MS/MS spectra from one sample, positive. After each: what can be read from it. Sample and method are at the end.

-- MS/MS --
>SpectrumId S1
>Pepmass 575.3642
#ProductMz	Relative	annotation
89.0597	0.80	C4H9O2+
133.0856	1.00	C6H13O3+
147.1045	0.17
177.1104	0.70
191.1259	0.17
221.1387	0.29	C10H21O5+
235.1506	0.17
265.1648	0.16	C12H25O6+
335.1794	0.25
575.3653	0.80	C26H55O13+ precursor
Annotation: Tentative composition C26H55O13+. (p = 0.58). Elutes at 182 s.
Possible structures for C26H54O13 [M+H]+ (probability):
OCCOCCOCCOCCOCCOCCCCOCCOCCOCCOCCOCCOCCO: 0.10
other: 0.90

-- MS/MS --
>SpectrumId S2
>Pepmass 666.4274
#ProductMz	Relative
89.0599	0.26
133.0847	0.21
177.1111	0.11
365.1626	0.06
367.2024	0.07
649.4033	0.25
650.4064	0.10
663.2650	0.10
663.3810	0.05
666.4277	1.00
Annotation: Tentative composition C29H64NO15+. This scan alone may not settle the call. Elutes at 181 s.

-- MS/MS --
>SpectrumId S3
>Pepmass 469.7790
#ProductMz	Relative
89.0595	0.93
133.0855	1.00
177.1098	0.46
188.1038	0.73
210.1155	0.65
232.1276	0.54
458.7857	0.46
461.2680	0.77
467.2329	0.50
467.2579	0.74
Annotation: By mass alone: 133.0855 C6H13O3+, 89.0595 C4H9O2+. Commonly read as 133.0855 (polyethylene glycol unit), 89.0595 (polyethylene glycol unit), though other structures fit. Elutes at 192 s.

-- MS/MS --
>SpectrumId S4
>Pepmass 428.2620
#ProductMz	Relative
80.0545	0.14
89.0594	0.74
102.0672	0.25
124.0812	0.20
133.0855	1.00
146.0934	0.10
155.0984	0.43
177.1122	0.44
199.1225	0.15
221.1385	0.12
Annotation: By mass alone: 89.0594 C4H9O2+. Commonly read as 89.0594 (polyethylene glycol unit), though other structures fit. Elutes at 189 s.

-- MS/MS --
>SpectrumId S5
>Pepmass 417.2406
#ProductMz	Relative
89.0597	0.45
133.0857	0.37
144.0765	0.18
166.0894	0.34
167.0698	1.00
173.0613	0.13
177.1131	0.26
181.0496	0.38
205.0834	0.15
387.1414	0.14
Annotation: By mass alone: 144.0765 C5H10N3O2+, 133.0857 C6H13O3+, 89.0597 C4H9O2+. Commonly read as 133.0857 (polyethylene glycol unit), 89.0597 (polyethylene glycol unit), though other structures fit. Elutes at 187 s.

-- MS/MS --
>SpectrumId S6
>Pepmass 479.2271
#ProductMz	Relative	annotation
107.0487	1.00	C7H7O+
108.0518	0.09
133.0631	0.22
147.0805	0.11	C10H11O+
187.1114	0.39	C13H15O+
188.1130	0.07
281.1534	0.82	C19H21O2+
282.1562	0.16
299.1650	0.36	C19H23O3+
317.1753	0.24	C19H25O4+
Annotation: [M+H]+ of C25H34O9; a weak lead is OCC1OC(OC(CCc2ccc(O)cc2)CC(O)CCc2ccc(O)cc2)C(O)C(O)C1O or something close to it. Likely class: Diarylheptanoids. (p = 0.52). Elutes at 178 s.
Possible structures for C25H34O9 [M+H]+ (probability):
OCC1OC(OC(CCc2ccc(O)cc2)CC(O)CCc2ccc(O)cc2)C(O)C(O)C1O: 0.32
OCC1OC(OC(CCc2ccc(O)cc2)C(O)CCCc2ccc(O)cc2)C(O)C(O)C1O: 0.04
other: 0.64

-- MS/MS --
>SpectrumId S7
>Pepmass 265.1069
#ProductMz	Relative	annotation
145.0649	0.12	C10H9O+
173.0584	0.51
190.0616	0.24	C11H10O3+•
203.0673	0.09
205.0850	1.00	C12H13O3+ loss of C2H4O2
206.0933	0.12	C12H14O3+•
209.1173	0.20	C12H17O3+ loss of C2O2
217.0871	0.22
235.0955	0.19	C13H15O4+ loss of CH2O
249.1471	0.13
Annotation: The ion is C14H17O5+. This scan alone may not settle the call. (p = 0.96). Elutes at 174 s.

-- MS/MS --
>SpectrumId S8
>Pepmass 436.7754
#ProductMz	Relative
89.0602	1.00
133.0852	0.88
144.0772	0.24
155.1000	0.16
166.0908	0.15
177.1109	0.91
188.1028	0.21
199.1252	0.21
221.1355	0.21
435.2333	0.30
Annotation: By mass alone: 89.0602 C4H9O2+. Commonly read as 89.0602 (polyethylene glycol unit), though other structures fit. Elutes at 189 s.

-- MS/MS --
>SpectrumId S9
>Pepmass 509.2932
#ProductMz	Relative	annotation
167.0686	0.01
181.0522	0.02
207.0965	0.01
211.1661	0.01	C11H24NaO2+
212.1735	0.02
265.1402	0.13
267.1488	0.01
323.1454	0.01
507.2759	0.02
509.2931	1.00	C22H46NaO11+ precursor
Annotation: Likely formula C22H46O11 ([M+Na]+, ion C22H46NaO11+). This ion alone may not settle the call. (p = 0.73). Elutes at 174 s.

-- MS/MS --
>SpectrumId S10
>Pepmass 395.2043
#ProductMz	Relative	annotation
167.0702	0.17	C9H11O3+
167.1091	0.02
168.0768	0.03
172.1279	0.01
177.0368	0.01	C4H10NaO6+
211.0967	0.02	C11H15O4+
303.1121	0.01
370.1728	0.02
393.1891	0.07
395.2032	1.00	C19H32NaO7+ precursor
Annotation: Likely formula C19H32O7 ([M+Na]+, ion C19H32NaO7+). This ion alone may not settle the call. (p = 0.81). Elutes at 177 s.

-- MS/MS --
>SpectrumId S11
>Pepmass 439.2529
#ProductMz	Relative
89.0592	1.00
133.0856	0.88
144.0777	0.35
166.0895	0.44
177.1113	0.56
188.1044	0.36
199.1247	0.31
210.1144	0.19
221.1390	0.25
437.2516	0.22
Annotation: By mass alone: 133.0856 C6H13O3+, 89.0592 C4H9O2+. Commonly read as 133.0856 (polyethylene glycol unit), 89.0592 (polyethylene glycol unit), though other structures fit. Elutes at 189 s.

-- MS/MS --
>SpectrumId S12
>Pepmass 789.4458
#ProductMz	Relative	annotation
107.0484	0.25	C7H7O+
133.0646	0.31	C9H9O+
149.0596	0.09	C9H9O2+
165.0905	0.04	C10H13O2+
191.1066	0.08	C12H15O2+
297.1477	0.28	C19H21O3+
298.1529	0.05
315.1592	0.52	C19H23O4+
316.1633	0.07
789.4451	1.00	C34H70NaO18+ precursor
Annotation: [M+Na]+ of C34H70O18; a weak lead is HO-PEG17-OH, OCCOCCOCCOCCOCCOCCOCCOCCOCCOCCOCCOCCOCCOCCOCCOCCOCCO or something close to it. This ion alone may not settle the call. (p = 0.68). Elutes at 183 s.

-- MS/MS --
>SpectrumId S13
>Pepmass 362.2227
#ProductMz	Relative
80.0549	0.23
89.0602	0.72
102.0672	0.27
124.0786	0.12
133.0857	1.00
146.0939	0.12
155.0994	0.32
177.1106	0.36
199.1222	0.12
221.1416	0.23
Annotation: By mass alone: 133.0857 C6H13O3+, 89.0602 C4H9O2+. Commonly read as 133.0857 (polyethylene glycol unit), 89.0602 (polyethylene glycol unit), though other structures fit. Elutes at 180 s.

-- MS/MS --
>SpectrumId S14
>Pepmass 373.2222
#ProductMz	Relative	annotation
109.1009	0.11	C8H13+
119.0858	0.07	C9H11+
135.1165	0.17	C10H15+
137.0964	0.04	C9H13O+
175.1478	0.11	C13H19+
193.1592	0.25	C13H21O+
211.1691	1.00	C13H23O2+
212.1726	0.09
Annotation: [M+H]+ of C19H32O7; a weak lead is CC1=C(CCC(C)OC2OC(CO)C(O)C(O)C2O)C(C)(C)CC(=O)C1 or something close to it. Likely class: Fatty Acyls. (p = 0.56). Elutes at 178 s.
Possible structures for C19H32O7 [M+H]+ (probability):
CC1=C(CCC(C)OC2OC(CO)C(O)C(O)C2O)C(C)(C)CC(=O)C1: 0.56
other: 0.44

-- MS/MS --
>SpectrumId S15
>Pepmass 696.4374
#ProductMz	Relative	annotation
87.0441	0.03	C4H7O2+
89.0593	0.23	C4H9O2+
133.0850	0.18	C6H13O3+
134.0887	0.04
177.1106	0.11
600.6949	0.02
679.4102	0.29	C30H63O16+ loss of NH3
680.4105	0.12
681.4150	0.06
696.4360	1.00	C30H66NO16+ precursor
Annotation: Likely HO-PEG15-OH, OCCOCCOCCOCCOCCOCCOCCOCCOCCOCCOCCOCCOCCOCCOCCO or a close isomer (C30H62O16, [M+NH4]+). Likely class: Organooxygen compounds. (p = 0.76). Elutes at 176 s.
Possible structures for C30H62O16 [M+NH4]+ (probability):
HO-PEG15-OH, OCCOCCOCCOCCOCCOCCOCCOCCOCCOCCOCCOCCOCCOCCOCCO: 0.34
other: 0.66

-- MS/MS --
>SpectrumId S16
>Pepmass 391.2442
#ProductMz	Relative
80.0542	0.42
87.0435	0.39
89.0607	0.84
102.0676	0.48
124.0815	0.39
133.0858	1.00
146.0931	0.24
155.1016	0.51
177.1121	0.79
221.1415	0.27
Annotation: By mass alone: 133.0858 C6H13O3+, 87.0435 C4H7O2+. Commonly read as 133.0858 (polyethylene glycol unit), though other structures fit. Elutes at 191 s.

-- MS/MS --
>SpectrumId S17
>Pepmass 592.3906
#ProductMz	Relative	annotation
89.0598	0.46	C4H9O2+
133.0868	0.33
177.1091	0.08
181.0499	0.11	C9H9O4+
235.1573	0.08	C14H21NO2+•
335.1858	0.08
351.1754	0.07
575.3643	0.32	C26H55O13+ loss of NH3
576.3642	0.11
592.3904	1.00	C26H58NO13+ precursor
Annotation: Tentative composition C26H58NO13+. This scan alone may not settle the call. (p = 0.90). Elutes at 182 s.
Possible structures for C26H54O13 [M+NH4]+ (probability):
OCCOCCOCCOCCOCCOCCCCOCCOCCOCCOCCOCCOCCO: 0.32
other: 0.68

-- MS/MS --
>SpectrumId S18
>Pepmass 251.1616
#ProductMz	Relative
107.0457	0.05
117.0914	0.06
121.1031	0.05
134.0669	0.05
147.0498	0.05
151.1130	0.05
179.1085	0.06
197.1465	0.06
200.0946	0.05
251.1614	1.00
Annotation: Tentative composition C13H24NaO3+. Elutes at 191 s.

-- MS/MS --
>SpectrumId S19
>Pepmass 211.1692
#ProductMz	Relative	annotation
95.0852	0.24	C7H11+
109.1020	0.56	C8H13+
119.0859	0.24
135.1172	1.00	C10H15+ loss of C3H8O2
137.0956	0.28	C9H13O+ loss of C4H10O
151.1473	0.22	C11H19+ loss of C2H4O2
167.0693	0.41
175.1497	0.55
193.1591	0.86	C13H21O+ loss of H2O
211.1682	0.74	C13H23O2+ precursor
Annotation: Likely formula C13H22O2 ([M+H]+, ion C13H23O2+). This scan alone may not settle the call. (p = 0.89). Elutes at 177 s.

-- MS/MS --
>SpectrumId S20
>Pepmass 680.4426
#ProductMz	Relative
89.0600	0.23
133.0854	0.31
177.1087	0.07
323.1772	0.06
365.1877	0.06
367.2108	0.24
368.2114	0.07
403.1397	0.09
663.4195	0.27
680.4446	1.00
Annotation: By mass alone: 89.0600 C4H9O2+. Commonly read as 89.0600 (polyethylene glycol unit), though other structures fit. Elutes at 190 s.

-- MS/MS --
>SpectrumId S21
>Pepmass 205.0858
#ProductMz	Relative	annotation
115.0539	0.08	C9H7+ loss of C3H6O3
117.0710	0.16
131.0452	0.05
145.0645	0.55	C10H9O+ loss of C2H4O2
155.0601	0.14
171.1041	0.07
173.0589	1.00	C11H9O2+ loss of CH4O
174.0735	0.05
190.0625	0.53	C11H10O3+•
205.0872	0.61	C12H13O3+ precursor
Annotation: Likely formula C12H12O3 ([M+H]+, ion C12H13O3+). Likely class: Naphthalenes. This scan alone may not settle the call. (p = 0.73). Elutes at 175 s.

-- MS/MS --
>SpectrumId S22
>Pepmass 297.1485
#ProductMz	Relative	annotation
107.0485	0.39	C7H7O+
108.0512	0.05
133.0647	1.00	C9H9O+
134.0676	0.12
177.0897	0.15
191.1073	0.17	C12H15O2+
297.1465	0.09	C19H21O3+ precursor
Annotation: The ion is C19H21O3+. This scan alone may not settle the call. (p = 0.95). Elutes at 179 s.

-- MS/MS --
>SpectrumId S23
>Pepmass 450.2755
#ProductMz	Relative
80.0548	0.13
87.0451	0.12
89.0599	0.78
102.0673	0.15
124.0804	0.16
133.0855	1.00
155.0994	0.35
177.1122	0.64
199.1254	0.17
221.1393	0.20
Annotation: By mass alone: 133.0855 C6H13O3+, 89.0599 C4H9O2+. Commonly read as 133.0855 (polyethylene glycol unit), 89.0599 (polyethylene glycol unit), though other structures fit. Elutes at 192 s.

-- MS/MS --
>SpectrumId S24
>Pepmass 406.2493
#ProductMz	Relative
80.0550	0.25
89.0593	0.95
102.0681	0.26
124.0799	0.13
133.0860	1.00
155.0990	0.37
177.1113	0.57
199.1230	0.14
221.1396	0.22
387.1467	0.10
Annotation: By mass alone: 133.0860 C6H13O3+, 89.0593 C4H9O2+. Commonly read as 133.0860 (polyethylene glycol unit), 89.0593 (polyethylene glycol unit), though other structures fit. Elutes at 186 s.

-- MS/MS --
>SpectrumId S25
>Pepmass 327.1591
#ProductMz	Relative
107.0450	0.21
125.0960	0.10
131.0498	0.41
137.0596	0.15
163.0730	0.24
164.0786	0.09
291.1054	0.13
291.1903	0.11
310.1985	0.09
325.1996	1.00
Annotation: Likely formula C20H22O4 ([M+H]+, ion C20H23O4+). Much of the strong signal is not assigned to this ion. Elutes at 187 s.

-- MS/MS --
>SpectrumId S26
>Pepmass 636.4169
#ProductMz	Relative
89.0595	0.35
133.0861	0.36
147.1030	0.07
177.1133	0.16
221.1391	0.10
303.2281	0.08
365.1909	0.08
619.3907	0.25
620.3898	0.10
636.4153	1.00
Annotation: The ion is C28H62NO14+. Elutes at 187 s.

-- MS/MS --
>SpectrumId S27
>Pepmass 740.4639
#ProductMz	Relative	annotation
87.0416	0.03
89.0601	0.17	C4H9O2+
133.0840	0.18
177.1116	0.11
297.1618	0.02
315.1563	0.03
335.1906	0.03
723.4359	0.23	C32H67O17+ loss of NH3
724.4383	0.06
740.4647	1.00	C32H70NO17+ precursor
Annotation: [M+NH4]+ of C32H66O17; best candidate, uncertain: HO-PEG16-OH, OCCOCCOCCOCCOCCOCCOCCOCCOCCOCCOCCOCCOCCOCCOCCOCCO. Likely class: Organooxygen compounds. (p = 0.62). Elutes at 180 s.
Possible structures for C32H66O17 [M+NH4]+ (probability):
HO-PEG16-OH, OCCOCCOCCOCCOCCOCCOCCOCCOCCOCCOCCOCCOCCOCCOCCOCCO: 0.62
other: 0.38

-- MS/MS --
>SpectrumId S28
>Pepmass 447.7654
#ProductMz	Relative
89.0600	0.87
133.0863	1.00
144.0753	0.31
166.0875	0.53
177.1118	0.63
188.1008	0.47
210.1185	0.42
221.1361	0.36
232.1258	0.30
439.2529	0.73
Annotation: By mass alone: 133.0863 C6H13O3+, 89.0600 C4H9O2+. Commonly read as 133.0863 (polyethylene glycol unit), 89.0600 (polyethylene glycol unit), though other structures fit. Elutes at 189 s.

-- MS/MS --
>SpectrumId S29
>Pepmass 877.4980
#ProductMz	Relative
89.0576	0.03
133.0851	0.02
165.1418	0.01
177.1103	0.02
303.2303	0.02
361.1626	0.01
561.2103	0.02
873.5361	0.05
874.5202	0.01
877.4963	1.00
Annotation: Tentative composition C38H78NaO20+. This ion alone may not settle the call. Elutes at 189 s.

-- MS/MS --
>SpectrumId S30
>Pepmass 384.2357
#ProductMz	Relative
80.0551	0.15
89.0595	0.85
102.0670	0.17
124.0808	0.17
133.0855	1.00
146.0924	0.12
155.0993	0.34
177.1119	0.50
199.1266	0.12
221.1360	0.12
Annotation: By mass alone: 146.0924 C5H12N3O2+, 133.0855 C6H13O3+, 89.0595 C4H9O2+. Commonly read as 133.0855 (polyethylene glycol unit), 89.0595 (polyethylene glycol unit), though other structures fit. Elutes at 183 s.
